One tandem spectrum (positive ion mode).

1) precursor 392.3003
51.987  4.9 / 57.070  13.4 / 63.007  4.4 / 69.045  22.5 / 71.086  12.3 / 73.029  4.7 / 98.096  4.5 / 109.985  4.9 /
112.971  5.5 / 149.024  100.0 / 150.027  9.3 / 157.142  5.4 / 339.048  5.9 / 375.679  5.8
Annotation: Unassigned. tR 2.4 min.

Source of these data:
Instrument: Q Exactive
Run type: blank
Title: SEED - Fpr1
Repository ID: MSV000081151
